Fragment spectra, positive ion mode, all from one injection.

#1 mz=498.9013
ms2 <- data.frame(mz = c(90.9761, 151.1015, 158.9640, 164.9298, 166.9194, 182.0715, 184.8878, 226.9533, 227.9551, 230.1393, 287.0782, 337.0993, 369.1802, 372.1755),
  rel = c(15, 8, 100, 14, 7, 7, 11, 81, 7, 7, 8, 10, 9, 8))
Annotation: Likely inorganic or metal-containing ion. A better scan would help confirm this. Eluted at 796 s.

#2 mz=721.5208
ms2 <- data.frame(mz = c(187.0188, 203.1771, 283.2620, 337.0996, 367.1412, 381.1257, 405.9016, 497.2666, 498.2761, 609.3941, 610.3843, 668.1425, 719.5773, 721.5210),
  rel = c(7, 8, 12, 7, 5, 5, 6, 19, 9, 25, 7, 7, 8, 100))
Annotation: No confident formula. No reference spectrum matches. Eluted at 738 s.

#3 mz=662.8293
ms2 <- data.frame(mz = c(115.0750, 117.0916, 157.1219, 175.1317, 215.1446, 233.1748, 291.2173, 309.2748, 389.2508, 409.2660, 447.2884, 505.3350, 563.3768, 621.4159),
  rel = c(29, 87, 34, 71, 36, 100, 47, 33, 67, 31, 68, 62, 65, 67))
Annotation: Small ions: 157.1219 C9H17O2+, 115.0750 C6H11O2+. No confident formula. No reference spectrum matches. Eluted at 723 s.

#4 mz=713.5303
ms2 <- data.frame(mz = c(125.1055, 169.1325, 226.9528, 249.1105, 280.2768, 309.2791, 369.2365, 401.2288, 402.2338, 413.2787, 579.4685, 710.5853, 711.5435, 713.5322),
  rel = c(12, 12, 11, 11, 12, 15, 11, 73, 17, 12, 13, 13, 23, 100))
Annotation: No confident formula. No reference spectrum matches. Eluted at 736 s.

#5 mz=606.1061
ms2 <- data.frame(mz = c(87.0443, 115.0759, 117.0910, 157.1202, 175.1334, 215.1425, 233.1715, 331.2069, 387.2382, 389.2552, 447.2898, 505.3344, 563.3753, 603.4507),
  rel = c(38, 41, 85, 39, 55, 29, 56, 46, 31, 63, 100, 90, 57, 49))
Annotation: Small ions: 117.0910 C6H13O2+, 87.0443 C4H7O2+. No confident formula. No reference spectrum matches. Eluted at 649 s.

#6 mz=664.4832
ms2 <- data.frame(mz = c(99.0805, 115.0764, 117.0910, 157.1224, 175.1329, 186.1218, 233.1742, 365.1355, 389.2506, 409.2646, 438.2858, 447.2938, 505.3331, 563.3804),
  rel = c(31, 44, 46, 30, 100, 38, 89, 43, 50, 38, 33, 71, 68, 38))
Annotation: Small ions: 157.1224 C9H17O2+, 117.0910 C6H13O2+, 99.0805 C6H11O+. No confident formula. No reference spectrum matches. Eluted at 717 s.

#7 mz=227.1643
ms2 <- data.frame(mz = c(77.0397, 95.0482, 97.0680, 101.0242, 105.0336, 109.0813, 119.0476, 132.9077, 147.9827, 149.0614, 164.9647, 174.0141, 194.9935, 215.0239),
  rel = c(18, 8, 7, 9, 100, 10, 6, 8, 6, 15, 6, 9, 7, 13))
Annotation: Ion formula probably C13H23O3+. A better scan would help confirm this. Eluted at 831 s.
Chance of each structure for C13H22O3 [M+H]+: 7-ethyl-10-hydroxy-7-undecene-3,6-dione, CCC(=O)CCC(=O)C(=CCC(C)O)CC: 0.04; bis(1-ethylcyclobutyl) carbonate, CCC1(OC(=O)OC2(CC)CCC2)CCC1: 0.03; 7-ethyl-9-hydroxy-7-undecene-3,6-dione, CCC(=O)CCC(=O)C(=CC(O)CC)CC: 0.03; not listed: 0.90

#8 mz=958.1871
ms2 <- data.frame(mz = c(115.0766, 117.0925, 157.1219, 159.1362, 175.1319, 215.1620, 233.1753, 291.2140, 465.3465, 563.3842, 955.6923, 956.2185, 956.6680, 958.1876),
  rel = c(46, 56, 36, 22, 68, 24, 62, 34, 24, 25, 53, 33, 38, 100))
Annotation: Small ions: 157.1219 C9H17O2+. No confident formula. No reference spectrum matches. Eluted at 685 s.

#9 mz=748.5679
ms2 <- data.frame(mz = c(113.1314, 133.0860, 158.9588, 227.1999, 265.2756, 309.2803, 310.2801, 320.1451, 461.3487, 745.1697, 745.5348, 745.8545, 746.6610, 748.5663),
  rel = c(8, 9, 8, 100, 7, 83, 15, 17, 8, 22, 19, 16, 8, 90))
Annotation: Ion formula C42H79NNaO8+; adduct and structure open. Another ion of the same compound would help confirm this. Eluted at 674 s.

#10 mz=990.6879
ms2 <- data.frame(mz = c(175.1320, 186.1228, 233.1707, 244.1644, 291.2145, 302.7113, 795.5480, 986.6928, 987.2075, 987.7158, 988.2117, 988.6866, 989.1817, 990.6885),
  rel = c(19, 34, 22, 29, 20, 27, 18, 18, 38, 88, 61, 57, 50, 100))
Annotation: No confident formula. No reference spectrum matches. Eluted at 716 s.

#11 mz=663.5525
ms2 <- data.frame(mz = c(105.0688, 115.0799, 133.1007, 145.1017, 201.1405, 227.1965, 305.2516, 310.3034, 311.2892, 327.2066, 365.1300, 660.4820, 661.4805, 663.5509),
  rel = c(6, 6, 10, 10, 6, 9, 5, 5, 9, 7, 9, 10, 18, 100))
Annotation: Ion formula probably C41H75O6+. A better scan would help confirm this. Eluted at 665 s.

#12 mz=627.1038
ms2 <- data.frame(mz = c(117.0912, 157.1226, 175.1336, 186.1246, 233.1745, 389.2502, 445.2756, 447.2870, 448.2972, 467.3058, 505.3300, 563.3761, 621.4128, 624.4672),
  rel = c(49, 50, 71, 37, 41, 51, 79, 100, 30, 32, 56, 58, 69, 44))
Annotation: Small ions: 157.1226 C9H17O2+, 117.0912 C6H13O2+. No confident formula. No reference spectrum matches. Eluted at 667 s.

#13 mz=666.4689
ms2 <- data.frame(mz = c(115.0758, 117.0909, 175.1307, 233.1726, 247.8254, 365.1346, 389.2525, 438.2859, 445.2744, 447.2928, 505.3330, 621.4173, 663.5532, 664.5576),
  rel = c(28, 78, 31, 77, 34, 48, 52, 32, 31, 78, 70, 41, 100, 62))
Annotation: Small ions: 117.0909 C6H13O2+, 115.0758 C6H11O2+. No confident formula. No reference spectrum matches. Eluted at 717 s.

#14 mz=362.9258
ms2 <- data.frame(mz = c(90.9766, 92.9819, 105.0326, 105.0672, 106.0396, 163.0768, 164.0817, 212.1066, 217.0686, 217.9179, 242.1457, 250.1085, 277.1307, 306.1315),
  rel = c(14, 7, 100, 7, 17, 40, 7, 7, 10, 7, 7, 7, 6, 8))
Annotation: Small ions: 106.0396 C5H4N3+. No confident formula. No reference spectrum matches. Eluted at 796 s.

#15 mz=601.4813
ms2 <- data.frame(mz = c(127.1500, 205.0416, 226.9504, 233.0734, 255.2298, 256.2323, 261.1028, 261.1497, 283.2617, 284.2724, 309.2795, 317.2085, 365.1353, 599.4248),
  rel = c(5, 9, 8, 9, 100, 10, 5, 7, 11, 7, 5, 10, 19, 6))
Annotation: Fragments: 309.2795 C20H37O2+, 283.2617 C18H35O2+, 255.2298 C16H31O2+. Ion formula probably C38H65O5+. Eluted at 767 s.

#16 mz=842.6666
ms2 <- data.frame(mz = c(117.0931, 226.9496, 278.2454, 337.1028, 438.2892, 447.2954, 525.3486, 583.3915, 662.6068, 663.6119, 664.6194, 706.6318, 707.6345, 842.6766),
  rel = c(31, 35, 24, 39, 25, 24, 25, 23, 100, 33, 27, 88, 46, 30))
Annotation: Precursor loses C6H12O6 to 662.6068. Ion formula probably C48H92NO10+. Eluted at 735 s.

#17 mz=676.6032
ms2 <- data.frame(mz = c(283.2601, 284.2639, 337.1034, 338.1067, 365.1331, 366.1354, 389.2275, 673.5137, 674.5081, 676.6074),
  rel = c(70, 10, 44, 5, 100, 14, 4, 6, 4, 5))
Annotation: Ion formula probably C39H82NO7+. Eluted at 691 s.

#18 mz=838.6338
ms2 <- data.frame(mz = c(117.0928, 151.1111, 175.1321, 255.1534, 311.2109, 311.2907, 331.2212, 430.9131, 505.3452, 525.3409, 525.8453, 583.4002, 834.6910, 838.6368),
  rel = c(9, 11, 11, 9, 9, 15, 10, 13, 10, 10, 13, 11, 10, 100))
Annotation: Ion formula probably C46H89NNaO10+. Another ion of the same compound would help confirm this. Eluted at 765 s.

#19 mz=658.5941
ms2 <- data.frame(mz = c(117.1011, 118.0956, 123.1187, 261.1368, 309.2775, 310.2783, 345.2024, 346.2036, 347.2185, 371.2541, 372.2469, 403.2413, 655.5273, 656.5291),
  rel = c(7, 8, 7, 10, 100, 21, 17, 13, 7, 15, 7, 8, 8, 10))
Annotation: Small ions: 117.1011 C5H13N2O+. No confident formula. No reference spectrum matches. Eluted at 712 s.

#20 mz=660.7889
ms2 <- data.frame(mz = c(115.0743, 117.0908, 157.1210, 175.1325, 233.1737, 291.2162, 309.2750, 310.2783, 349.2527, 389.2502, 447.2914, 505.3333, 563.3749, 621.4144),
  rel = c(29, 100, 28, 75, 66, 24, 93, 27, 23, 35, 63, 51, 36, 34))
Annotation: Small ions: 117.0908 C6H13O2+. No confident formula. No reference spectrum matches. Eluted at 725 s.

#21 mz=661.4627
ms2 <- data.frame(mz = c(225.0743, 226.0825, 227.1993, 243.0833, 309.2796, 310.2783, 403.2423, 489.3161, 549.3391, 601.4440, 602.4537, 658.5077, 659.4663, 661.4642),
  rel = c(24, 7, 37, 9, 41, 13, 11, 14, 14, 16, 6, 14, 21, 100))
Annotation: Precursor loses C2H4O2 to 601.4440. Assigned ions: 549.3391 C29H50NaO8+, 227.1993 C14H27O2+, 225.0743 C11H13O5+. Ion formula probably C37H66NaO8+. Eluted at 671 s.

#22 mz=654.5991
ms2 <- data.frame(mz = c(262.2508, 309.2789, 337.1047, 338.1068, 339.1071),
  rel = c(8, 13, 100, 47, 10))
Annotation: Ion formula probably C40H80NO5+. A better scan would help confirm this. Eluted at 695 s.

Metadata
Organism or sample type: Homo sapiens
MS platform: maXis
Study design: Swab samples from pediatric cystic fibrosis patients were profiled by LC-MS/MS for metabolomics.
Method: maXis LC-MS/MS
Clinical group: pediatric cystic fibrosis
Dataset: Pediatric CF samples
Accession: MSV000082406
